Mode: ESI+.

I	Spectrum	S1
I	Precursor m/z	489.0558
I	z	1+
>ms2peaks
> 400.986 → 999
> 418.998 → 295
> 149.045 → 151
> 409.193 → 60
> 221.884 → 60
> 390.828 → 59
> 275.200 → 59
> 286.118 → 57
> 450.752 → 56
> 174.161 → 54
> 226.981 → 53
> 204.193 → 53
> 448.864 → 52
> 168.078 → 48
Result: Small ions: 174.161 C8H20N3O+, 149.045 C5H9O5+. It comes off at 1223 s.

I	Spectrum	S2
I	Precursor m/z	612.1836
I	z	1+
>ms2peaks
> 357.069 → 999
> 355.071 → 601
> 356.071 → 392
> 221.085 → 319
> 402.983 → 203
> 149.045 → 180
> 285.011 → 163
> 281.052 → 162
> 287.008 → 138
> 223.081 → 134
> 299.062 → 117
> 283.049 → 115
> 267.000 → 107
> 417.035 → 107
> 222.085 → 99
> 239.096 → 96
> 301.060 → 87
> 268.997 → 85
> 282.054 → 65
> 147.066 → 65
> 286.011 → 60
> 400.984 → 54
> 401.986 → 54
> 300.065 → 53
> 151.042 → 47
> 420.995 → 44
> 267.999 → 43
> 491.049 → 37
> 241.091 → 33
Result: Small ions: 149.045 C5H9O5+, 147.066 C6H11O4+. It comes off at 1225 s.

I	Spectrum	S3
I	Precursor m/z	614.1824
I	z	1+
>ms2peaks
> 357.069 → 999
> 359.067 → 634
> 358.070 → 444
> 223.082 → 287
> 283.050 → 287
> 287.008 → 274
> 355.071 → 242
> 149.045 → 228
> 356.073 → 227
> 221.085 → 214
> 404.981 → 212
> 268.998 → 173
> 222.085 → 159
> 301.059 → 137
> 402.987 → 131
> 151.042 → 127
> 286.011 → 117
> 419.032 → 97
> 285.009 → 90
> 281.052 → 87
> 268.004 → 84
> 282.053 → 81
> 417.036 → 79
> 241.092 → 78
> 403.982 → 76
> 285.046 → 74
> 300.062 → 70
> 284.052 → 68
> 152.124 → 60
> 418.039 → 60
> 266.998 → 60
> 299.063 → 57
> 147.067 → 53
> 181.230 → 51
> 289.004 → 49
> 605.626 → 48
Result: Small ions: 149.045 C5H9O5+, 147.067 C7H7N4+. It comes off at 1227 s.

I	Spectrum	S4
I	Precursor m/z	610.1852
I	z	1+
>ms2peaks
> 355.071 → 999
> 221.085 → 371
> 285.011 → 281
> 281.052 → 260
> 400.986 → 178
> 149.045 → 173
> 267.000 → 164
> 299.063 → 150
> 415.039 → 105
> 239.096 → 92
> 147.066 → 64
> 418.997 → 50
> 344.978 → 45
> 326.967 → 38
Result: Small ions: 149.045 C5H9O5+, 147.066 C6H11O4+. It comes off at 1234 s.

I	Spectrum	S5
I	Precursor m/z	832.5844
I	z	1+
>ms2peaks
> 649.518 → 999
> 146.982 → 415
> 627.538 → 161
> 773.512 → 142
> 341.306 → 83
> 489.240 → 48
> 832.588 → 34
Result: A weak lead: PC 38:4, C46H84NO8P, [M+Na]+. Estimated probability 0.50. It comes off at 1239 s.
Fragment ions: m/z 832.588 C46H84NNaO8P+ (precursor); m/z 773.512 C43H75NaO8P+ (loss of C3H9N); m/z 627.538 C41H71O4+; m/z 489.240 C25H39NaO6P+; m/z 341.306 C21H41O3+; m/z 146.982 C2H5NaO4P+

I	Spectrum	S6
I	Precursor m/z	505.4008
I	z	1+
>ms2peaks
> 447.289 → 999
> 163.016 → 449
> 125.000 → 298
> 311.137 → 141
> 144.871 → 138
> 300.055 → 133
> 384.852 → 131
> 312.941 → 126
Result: Ion formula probably C30H53N2O4+. A better scan would help confirm this. Some main peaks are unassigned, so the spectrum may be mixed. It comes off at 1241 s.

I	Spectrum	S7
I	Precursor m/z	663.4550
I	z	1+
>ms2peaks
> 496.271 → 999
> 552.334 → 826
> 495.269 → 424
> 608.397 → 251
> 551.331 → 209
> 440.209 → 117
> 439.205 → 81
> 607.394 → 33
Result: Tentatively Tris(2,4-di-tert-butylphenyl)phosphate, CC(C)(C)c1ccc(OP(=O)(Oc2ccc(C(C)(C)C)cc2C(C)(C)C)Oc2ccc(C(C)(C)C)cc2C(C)(C)C)c(C(C)(C)C)c1 (C42H63O4P, [M+H]+). It comes off at 1256 s.

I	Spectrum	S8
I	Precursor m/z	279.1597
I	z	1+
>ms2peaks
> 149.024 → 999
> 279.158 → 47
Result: C16H23O4+; most likely C16H22O4 as [M+H]+. No structure assigned. Class: Benzene and substituted derivatives. Estimated probability 0.78. It comes off at 1261 s.
Fragment ions: m/z 279.158 C16H23O4+ (precursor); m/z 149.024 C8H5O3+ (loss of C8H18O)
Candidates for C16H22O4 [M+H]+, with the chance of each: 0.27 Dibutyl phthalate, CCCCOC(=O)c1ccccc1C(=O)OCCCC; 0.07 Diisobutyl phthalate, CC(C)COC(=O)c1ccccc1C(=O)OCC(C)C; 0.07 Octyl hydrogen phthalate, CCCCCCCCOC(=O)c1ccccc1C(=O)O; 0.59 not listed

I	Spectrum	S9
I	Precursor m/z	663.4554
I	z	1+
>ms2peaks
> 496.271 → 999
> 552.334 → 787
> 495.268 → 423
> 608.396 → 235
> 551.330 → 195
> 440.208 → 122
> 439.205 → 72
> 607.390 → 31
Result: Tentatively Tris(2,4-di-tert-butylphenyl)phosphate, CC(C)(C)c1ccc(OP(=O)(Oc2ccc(C(C)(C)C)cc2C(C)(C)C)Oc2ccc(C(C)(C)C)cc2C(C)(C)C)c(C(C)(C)C)c1 (C42H63O4P, [M+H]+). It comes off at 1263 s.

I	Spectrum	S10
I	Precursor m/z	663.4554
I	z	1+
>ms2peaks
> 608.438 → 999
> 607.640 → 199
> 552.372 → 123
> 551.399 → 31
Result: [M+H]+ of C42H63O4P, probably Tris(2,4-di-tert-butylphenyl)phosphate, CC(C)(C)c1ccc(OP(=O)(Oc2ccc(C(C)(C)C)cc2C(C)(C)C)Oc2ccc(C(C)(C)C)cc2C(C)(C)C)c(C(C)(C)C)c1. A better scan would help confirm this. Estimated probability 0.77. It comes off at 1264 s.
Fragment ions: m/z 608.438 C39H61O3P+•
Candidates for C42H63O4P [M+H]+, with the chance of each: 0.77 Tris(2,4-di-tert-butylphenyl)phosphate, CC(C)(C)c1ccc(OP(=O)(Oc2ccc(C(C)(C)C)cc2C(C)(C)C)Oc2ccc(C(C)(C)C)cc2C(C)(C)C)c(C(C)(C)C)c1; 0.23 not listed

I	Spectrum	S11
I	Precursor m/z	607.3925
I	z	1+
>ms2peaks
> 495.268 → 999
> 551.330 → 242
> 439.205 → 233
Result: C38H56O4P+; most likely C38H55O4P as [M+H]+. No structure assigned. Class: Organic phosphoric acids and derivatives. Estimated probability 0.88. It comes off at 1267 s.
Fragment ions: m/z 551.330 C34H48O4P+ (loss of C4H8); m/z 495.268 C30H40O4P+ (loss of C8H16); m/z 439.205 C26H32O4P+ (loss of C12H24)
Candidates for C38H55O4P [M+H]+, with the chance of each: 0.16 CC(C)(C)c1ccc(OP(=O)(Oc2ccc(C(C)(C)C)cc2C(C)(C)C)Oc2ccc(C(C)(C)C)cc2C(C)(C)C)cc1 (in silico); 0.04 (2-tert-butylphenyl) bis(2,4-ditert-butylphenyl) phosphate, CC(C)(C)c1ccc(OP(=O)(Oc2ccccc2C(C)(C)C)Oc2ccc(C(C)(C)C)cc2C(C)(C)C)c(C(C)(C)C)c1; 0.80 not listed

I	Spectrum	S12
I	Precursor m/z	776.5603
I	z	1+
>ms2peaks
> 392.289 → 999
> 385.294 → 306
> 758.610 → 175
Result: Ion formula probably C45H79NO7P+. A better scan would help confirm this. It comes off at 1281 s.

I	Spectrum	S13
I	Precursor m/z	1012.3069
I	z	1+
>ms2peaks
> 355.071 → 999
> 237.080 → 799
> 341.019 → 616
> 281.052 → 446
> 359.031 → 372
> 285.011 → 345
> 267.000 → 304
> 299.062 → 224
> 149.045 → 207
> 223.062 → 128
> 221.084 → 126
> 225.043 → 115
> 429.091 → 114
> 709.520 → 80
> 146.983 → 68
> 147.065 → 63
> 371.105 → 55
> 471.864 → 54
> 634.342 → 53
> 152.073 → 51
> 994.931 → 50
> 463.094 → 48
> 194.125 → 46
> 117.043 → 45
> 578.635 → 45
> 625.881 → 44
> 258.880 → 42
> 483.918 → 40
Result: Small ions: 149.045 C5H9O5+, 147.065 C6H11O4+. It comes off at 1286 s.

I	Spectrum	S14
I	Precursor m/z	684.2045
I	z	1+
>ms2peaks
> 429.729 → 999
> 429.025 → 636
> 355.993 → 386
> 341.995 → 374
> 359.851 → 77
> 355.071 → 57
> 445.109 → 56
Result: Likely siloxane background ion. A better scan would help confirm this. Estimated probability 0.93. It comes off at 1291 s.

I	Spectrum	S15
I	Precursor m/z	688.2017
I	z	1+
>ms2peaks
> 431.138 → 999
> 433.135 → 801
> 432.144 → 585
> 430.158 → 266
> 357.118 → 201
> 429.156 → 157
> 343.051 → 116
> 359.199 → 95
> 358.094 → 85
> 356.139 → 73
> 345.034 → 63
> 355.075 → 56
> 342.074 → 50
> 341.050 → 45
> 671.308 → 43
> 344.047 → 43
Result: Tentative formulas, best first: C34H35NNaO13+ 0.24. It comes off at 1293 s.

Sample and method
Acquired on: LTQ Velos ETD
Preparation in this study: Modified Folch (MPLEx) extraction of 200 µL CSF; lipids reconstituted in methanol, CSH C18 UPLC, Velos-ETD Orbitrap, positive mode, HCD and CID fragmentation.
This injection: method: lipidomics LC-MS/MS positive mode; run type: pooled QC
Data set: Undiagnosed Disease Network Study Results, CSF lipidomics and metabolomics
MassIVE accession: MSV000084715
